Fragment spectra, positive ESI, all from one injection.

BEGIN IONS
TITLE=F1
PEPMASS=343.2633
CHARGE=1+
67.0546 13 C5H7+
81.0701 18 C6H9+
93.0699 16 C7H9+
95.0855 17 C7H11+
107.0856 16 C8H11+
109.1013 15 C8H13+
119.0856 18 C9H11+
121.1012 20 C9H13+
131.0856 20 C10H11+
133.1012 17 C10H13+
135.1169 14 C10H15+
145.1013 18 C11H13+
147.1169 17 C11H15+
159.1169 16 C12H15+
161.1326 18 C12H17+
173.1326 16 C13H17+
175.1482 13 C13H19+
187.1481 13 C14H19+
269.2260 14 C20H29+ (loss of C3H6O2)
293.2261 15 C22H29+ (loss of CH6O2)
311.2366 22 C22H31O+ (loss of CH4O)
343.2635 100 C23H35O2+ (precursor)
END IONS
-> Tentatively the lipid FA 22:6 methyl ester (C23H34O2, [M+H]+). Estimated probability 0.55. tR 8.6 min.

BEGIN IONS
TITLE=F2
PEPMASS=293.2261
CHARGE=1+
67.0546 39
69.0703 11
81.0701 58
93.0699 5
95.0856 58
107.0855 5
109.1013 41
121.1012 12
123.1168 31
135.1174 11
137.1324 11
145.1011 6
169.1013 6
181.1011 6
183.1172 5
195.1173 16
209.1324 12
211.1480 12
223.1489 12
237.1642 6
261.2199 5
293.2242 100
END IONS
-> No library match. Candidate ion formulas, none certain: C22H29+ 0.88. If C22H29+: assigned ions: 237.1642 C18H21+, 223.1489 C17H19+, 211.1480 C16H19+, 209.1324 C16H17+, 195.1173 C15H15+, 183.1172 C14H15+, 181.1011 C14H13+, 169.1013 C13H13+, 145.1011 C11H13+, 137.1324 C10H17+, 135.1174 C10H15+, 123.1168 C9H15+, 121.1012 C9H13+, 109.1013 C8H13+, 107.0855 C8H11+, 95.0856 C7H11+, 93.0699 C7H9+, 81.0701 C6H9+, 69.0703 C5H9+, 67.0546 C5H7+. tR 8.6 min.

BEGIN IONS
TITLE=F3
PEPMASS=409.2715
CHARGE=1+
57.0339 7 C3H5O+
57.0703 6 C4H9+
69.0702 13 C5H9+
71.0859 8 C5H11+
81.0701 5 C6H9+
83.0857 13 C6H11+
85.1015 5 C6H13+
95.0856 5 C7H11+
97.1012 11 C7H13+
112.9999 74 CH6O4P+
169.0263 100 C4H10O5P+
END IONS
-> Likely formula C20H41O6P ([M+H]+, ion C20H42O6P+). Estimated probability 0.90. tR 8.6 min.
Ranked candidates for C20H41O6P [M+H]+: CCCCCCCCCCCCCCCC1OCC(COP(=O)(O)OC)O1 (in silico) 19%; something else 81%

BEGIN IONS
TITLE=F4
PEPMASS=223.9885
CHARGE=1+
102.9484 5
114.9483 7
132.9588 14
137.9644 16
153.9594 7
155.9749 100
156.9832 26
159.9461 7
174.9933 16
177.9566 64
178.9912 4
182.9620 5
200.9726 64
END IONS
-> Reads as inorganic or metal-containing ion. Estimated probability 0.80. tR 8.6 min.

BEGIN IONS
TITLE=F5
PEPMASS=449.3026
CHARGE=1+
98.9843 34 H4O4P+
113.0002 3
155.0106 74 C3H8O5P+
183.0419 100 C5H12O5P+
429.7961 3
END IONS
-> Ion formula probably C23H46O6P+. This scan alone may not settle the call. Estimated probability 0.72. tR 8.6 min.

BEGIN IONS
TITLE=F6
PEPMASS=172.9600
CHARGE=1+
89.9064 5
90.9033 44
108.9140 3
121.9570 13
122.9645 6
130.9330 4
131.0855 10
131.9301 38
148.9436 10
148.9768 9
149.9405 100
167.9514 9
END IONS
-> Reads as inorganic or metal-containing ion. Estimated probability 0.80. tR 8.6 min.

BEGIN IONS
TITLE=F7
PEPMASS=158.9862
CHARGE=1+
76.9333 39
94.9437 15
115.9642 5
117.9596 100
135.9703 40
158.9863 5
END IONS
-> Reads as inorganic or metal-containing ion. Estimated probability 0.80. tR 8.6 min.

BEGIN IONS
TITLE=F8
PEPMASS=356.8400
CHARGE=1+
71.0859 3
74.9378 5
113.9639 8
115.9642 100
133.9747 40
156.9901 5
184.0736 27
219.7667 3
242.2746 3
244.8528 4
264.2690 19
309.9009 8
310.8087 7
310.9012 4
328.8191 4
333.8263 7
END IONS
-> Reads as inorganic or metal-containing ion. Estimated probability 0.80. tR 8.7 min.

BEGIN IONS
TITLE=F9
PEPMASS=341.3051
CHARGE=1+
55.0548 3 C4H7+
57.0341 7 C3H5O+
57.0704 38 C4H9+
60.0924 1
67.0547 8 C5H7+
69.0704 7 C5H9+
71.0859 30 C5H11+
81.0703 9 C6H9+
83.0858 4 C6H11+
85.1013 19 C6H13+
89.0604 3
95.0857 19 C7H11+
97.1015 8 C7H13+
109.1013 7 C8H13+
113.9638 2
123.1168 3 C9H15+
137.1330 3 C10H17+
243.9354 2
271.8932 2
308.8994 2
312.3243 2
341.3058 100 C21H41O3+ (precursor)
END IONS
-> Probably MG 18:0, C21H42O4, as [M+H-H2O]+. Estimated probability 0.81. tR 8.7 min.

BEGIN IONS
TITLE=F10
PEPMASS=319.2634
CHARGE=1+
67.0547 24 C5H7+
81.0701 32 C6H9+
93.0701 30 C7H9+
95.0857 31 C7H11+
105.0700 14 C8H9+
107.0857 24 C8H11+
109.1013 15 C8H13+
119.0857 23 C9H11+
121.1014 53 C9H13+
133.1014 24 C10H13+
135.1171 24 C10H15+
147.1170 19 C11H15+
161.1328 15 C12H17+
163.1484 13 C12H19+
175.1484 13 C13H19+
177.1640 14 C13H21+
203.1798 16 C15H23+
235.1698 14 C15H23O2+ (loss of C6H12)
245.2266 21 C18H29+ (loss of C3H6O2)
269.2266 21 C20H29+ (loss of CH6O2)
287.2369 28 C20H31O+ (loss of CH4O)
319.2635 100 C21H35O2+ (precursor)
END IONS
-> Tentatively the lipid FA 20:3;O methyl ester (C21H36O3, [M+H-H2O]+). Estimated probability 0.74. tR 8.7 min.

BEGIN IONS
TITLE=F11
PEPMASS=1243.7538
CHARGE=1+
60.0448 12 C2H6NO+
84.0446 5 C4H6NO+
96.0445 8 C5H6NO+
97.0287 4
98.0601 3
126.0551 51 C6H8NO2+
127.0393 3
138.0552 49 C7H8NO2+
144.0659 55 C6H10NO3+
168.0655 19 C8H10NO3+
186.0764 96 C8H12NO4+
204.0871 100 C8H14NO5+
264.2688 22 C18H34N+
366.1402 54 C14H24NO10+
668.3602 3
END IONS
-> Tentatively iGb4Cer t18:0/16:1, CCCCCCC=CCCCCCCCC(=O)NC(COC1OC(CO)C(OC2OC(CO)C(O)C(OC3OC(CO)C(O)C(OC4OC(CO)C(O)C(O)C4NC(C)=O)C3O)C2O)C(O)C1O)C(O)C(O)CCCCCCCCCCCCCC or a related isomer (C60H110N2O24, [M+H]+). Class: Sphingolipids. Estimated probability 0.52. tR 8.7 min.

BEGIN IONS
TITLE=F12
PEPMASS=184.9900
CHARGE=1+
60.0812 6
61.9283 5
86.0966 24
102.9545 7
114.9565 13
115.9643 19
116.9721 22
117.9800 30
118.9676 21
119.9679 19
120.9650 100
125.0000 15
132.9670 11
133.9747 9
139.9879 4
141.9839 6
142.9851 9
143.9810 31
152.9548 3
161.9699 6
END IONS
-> Reads as inorganic or metal-containing ion. Estimated probability 0.80. tR 8.7 min.

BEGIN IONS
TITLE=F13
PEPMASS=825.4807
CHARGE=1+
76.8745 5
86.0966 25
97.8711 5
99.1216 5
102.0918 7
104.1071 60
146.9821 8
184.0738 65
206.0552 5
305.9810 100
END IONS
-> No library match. No confident formula. Low-mass fragments fit 104.1071 C5H14NO+, 102.0918 C5H12NO+, 86.0966 C5H12N+. Often a marker: 104.1071 (choline); isomers are possible. tR 8.8 min.

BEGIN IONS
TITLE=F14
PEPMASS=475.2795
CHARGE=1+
57.0705 4 C4H9+
63.0290 3
71.0857 5 C5H11+
85.1013 3 C6H13+
127.9595 4
130.1072 4
134.9824 33 CH5NaO4P+
139.0943 4
200.9098 3
209.0185 4 C4H11NaO6P+
251.0464 5
341.3065 22 C21H41O3+
475.2799 100 C22H45NaO7P+ (precursor)
END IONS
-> Tentatively CCCCCCCCCCCCCCCCCC(=O)OCC(O)COP(=O)(O)OC or a related isomer (C22H45O7P, [M+Na]+). Class: Glycerophospholipids. Estimated probability 0.56. tR 8.8 min.
Ranked candidates for C22H45O7P [M+Na]+: CCCCCCCCCCCCCCCCCC(=O)OCC(O)COP(=O)(O)OC 56%; CCCCCCCCCCCCCCCCCC(=O)OC(CO)COP(=O)(O)OC (in silico) 5%; something else 39%

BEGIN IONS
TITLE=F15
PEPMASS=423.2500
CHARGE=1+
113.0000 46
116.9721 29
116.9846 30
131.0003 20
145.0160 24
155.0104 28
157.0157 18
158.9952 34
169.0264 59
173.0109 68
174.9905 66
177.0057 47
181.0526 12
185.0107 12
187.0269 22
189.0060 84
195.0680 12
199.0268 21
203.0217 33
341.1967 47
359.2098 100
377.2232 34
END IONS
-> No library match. No confident formula. tR 8.8 min.

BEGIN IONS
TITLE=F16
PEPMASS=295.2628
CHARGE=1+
57.0704 25 C4H9+
67.0547 25 C5H7+
69.0703 56 C5H9+
81.0701 63 C6H9+
83.0857 53 C6H11+
93.0701 25 C7H9+
95.0856 62 C7H11+
97.1013 48 C7H13+
107.0857 24 C8H11+
109.1013 53 C8H13+
111.1170 24 C8H15+
119.0856 22 C9H11+
121.1013 35 C9H13+
123.1169 30 C9H15+
133.1014 39 C10H13+
135.1169 30 C10H15+
147.1170 29 C11H15+
149.1328 28 C11H17+
161.1328 28 C12H17+
163.1484 23 C12H19+
245.2266 100 C18H29+ (loss of CH6O2)
263.2372 86 C18H31O+ (loss of CH4O)
END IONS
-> Tentatively the lipid FA 18:1;O methyl ester (C19H36O3, [M+H-H2O]+). Estimated probability 0.66. tR 8.8 min.

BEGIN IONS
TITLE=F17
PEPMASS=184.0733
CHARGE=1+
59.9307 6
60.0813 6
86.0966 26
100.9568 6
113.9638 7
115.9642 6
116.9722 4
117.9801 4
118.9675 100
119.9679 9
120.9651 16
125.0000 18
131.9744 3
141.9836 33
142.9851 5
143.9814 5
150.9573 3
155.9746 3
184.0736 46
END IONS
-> The ion is C5H15NO4P+. Possibly formed in the source. Much of the strong signal is not assigned to this ion. tR 8.8 min.

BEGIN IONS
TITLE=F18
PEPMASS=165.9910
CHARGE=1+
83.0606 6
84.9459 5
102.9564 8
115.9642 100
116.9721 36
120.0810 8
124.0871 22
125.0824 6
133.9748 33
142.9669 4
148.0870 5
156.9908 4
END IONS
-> Reads as inorganic or metal-containing ion. Estimated probability 0.80. tR 8.8 min.

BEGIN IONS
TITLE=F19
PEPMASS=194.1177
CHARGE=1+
58.0657 16 C3H8N+
111.9686 15
112.9668 12
129.9788 6
130.9773 5
135.0443 68 C8H7O2+ (loss of C3H9N)
152.0816 5
152.1176 2
194.1175 100 C11H16NO2+ (precursor)
END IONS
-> Likely formula C11H16NO2 ([M]+, ion C11H16NO2+). Estimated probability 0.72. tR 8.9 min.
Ranked candidates for C11H16NO2 [M]+: (4-carboxyphenyl)methyl-trimethylazanium, C[N+](C)(C)Cc1ccc(C(=O)O)cc1 49%; something else 51%

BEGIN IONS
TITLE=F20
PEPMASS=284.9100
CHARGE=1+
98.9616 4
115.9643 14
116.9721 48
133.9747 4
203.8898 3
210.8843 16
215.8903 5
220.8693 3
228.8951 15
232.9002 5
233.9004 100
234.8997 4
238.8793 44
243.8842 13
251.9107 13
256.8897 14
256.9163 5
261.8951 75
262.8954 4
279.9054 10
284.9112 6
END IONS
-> Reads as inorganic or metal-containing ion. Estimated probability 0.80. tR 8.9 min.

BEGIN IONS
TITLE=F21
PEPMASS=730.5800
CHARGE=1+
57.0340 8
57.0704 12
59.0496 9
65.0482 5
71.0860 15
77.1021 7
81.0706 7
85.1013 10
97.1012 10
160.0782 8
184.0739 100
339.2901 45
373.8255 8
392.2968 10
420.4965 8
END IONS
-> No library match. Candidate ion formulas, none certain: C41H80NO9+ 0.30. Low-mass fragments fit 97.1012 C7H13+, 85.1013 C6H13+, 81.0706 C6H9+, 71.0860 C5H11+, 59.0496 C3H7O+, 57.0704 C4H9+, 57.0340 C3H5O+. tR 9.0 min.

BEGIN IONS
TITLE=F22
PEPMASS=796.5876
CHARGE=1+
59.0497 17 C3H7O+
86.0967 10 C5H12N+
117.0916 5 C6H13O2+
125.0001 3
184.0737 100 C5H15NO4P+
302.8525 3
655.5642 4 C43H75O4+
670.3949 3
END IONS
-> Ion formula probably C45H83NO8P+. Class: Glycerophospholipids. This scan alone may not settle the call. Estimated probability 0.88. tR 9.0 min.

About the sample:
Source: Mus musculus
Instrument: Q Exactive
Preparation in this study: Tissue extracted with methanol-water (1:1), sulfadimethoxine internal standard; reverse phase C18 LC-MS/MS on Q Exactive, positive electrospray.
Extract: methanol-water (1:1)
Material: jejunum
Method: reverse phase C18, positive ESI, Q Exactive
Data set: ABX 3D Mouse Plates 1-16
